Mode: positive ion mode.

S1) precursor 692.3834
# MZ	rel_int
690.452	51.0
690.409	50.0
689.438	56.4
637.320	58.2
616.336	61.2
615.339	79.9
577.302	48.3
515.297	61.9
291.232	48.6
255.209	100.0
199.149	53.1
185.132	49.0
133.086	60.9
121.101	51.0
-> Ion formula probably C33H58NO14+. A better scan would help confirm this. Confidence 0.76. Retention time: 6.1 min.
Assigned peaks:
- 121.101 C9H13+
- 185.132 C14H17+
- 199.149 C15H19+
- 255.209 C19H27+
- 291.232 C19H31O2+
- 515.297 C30H43O7+
- 577.302 C31H45O10+
- 615.339 C31H51O12+ (C2H7NO2 lost)

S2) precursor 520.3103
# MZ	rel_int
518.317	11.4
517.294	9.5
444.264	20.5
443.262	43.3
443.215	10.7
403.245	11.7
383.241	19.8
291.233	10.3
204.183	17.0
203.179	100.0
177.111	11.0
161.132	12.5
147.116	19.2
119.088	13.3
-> Ion formula probably C25H46NO10+. Confidence 0.70. Retention time: 6.1 min.
Assigned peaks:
- 147.116 C11H15+
- 161.132 C12H17+
- 177.111 C8H17O4+
- 203.179 C15H23+
- 383.241 C21H35O6+
- 403.245 C24H35O5+
- 443.262 C23H39O8+ (C2H7NO2 lost)

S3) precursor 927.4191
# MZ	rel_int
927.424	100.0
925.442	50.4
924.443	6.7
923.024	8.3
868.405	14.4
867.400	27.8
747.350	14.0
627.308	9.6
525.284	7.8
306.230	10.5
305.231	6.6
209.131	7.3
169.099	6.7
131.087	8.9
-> Ion formula probably C43H68NaO20+. Confidence 0.59. Retention time: 6.1 min.
Assigned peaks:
- 305.231 C16H33O5+
- 627.308 C24H51O18+
- 747.350 C37H56NaO14+
- 927.424 C43H68NaO20+ (precursor)

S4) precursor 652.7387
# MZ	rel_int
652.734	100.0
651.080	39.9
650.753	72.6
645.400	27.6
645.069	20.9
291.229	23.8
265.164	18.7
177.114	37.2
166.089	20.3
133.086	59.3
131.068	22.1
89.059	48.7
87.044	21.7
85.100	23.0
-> Small ions: 89.059 C4H9O2+, 87.044 C4H7O2+, 85.100 C6H13+. Commonly read as 89.059 (polyethylene glycol unit), though other structures fit. No formula scored well. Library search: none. Retention time: 6.1 min.

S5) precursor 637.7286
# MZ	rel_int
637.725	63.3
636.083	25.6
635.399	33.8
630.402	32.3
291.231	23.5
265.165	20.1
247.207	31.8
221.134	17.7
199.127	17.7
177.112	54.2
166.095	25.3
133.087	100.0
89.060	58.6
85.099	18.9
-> Small ions: 89.060 C4H9O2+. Commonly read as 89.060 (polyethylene glycol unit), though other structures fit. No formula scored well. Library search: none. Retention time: 6.1 min.

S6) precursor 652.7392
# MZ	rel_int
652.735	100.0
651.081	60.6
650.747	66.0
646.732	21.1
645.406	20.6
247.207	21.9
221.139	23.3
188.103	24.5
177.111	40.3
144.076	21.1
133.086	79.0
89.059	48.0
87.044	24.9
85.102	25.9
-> Small ions: 144.076 C5H10N3O2+, 89.059 C4H9O2+, 87.044 C4H7O2+. Commonly read as 89.059 (polyethylene glycol unit), though other structures fit. No formula scored well. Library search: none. Retention time: 6.2 min.

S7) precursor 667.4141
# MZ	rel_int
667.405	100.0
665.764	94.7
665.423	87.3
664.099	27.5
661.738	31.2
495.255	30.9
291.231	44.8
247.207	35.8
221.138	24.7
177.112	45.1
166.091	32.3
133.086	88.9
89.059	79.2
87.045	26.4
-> Small ions: 89.059 C4H9O2+, 87.045 C4H7O2+. Commonly read as 89.059 (polyethylene glycol unit), though other structures fit. No formula scored well. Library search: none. Retention time: 6.2 min.

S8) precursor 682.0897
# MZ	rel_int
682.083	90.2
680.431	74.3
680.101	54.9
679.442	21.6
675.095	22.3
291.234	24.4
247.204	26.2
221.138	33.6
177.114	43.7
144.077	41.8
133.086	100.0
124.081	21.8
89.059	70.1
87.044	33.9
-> Small ions: 89.059 C4H9O2+, 87.044 C4H7O2+. Commonly read as 89.059 (polyethylene glycol unit), though other structures fit. No formula scored well. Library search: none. Retention time: 6.2 min.

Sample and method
Sample origin: Homo sapiens
Instrument: maXis impact HD
Sample: material: stool (fecal swab); extract: 90% ethanol-water; method: reverse-phase C18 LC-MS, maXis Impact HD qTOF
Study: American Gut Phase 1 - Metabolomics
Accession: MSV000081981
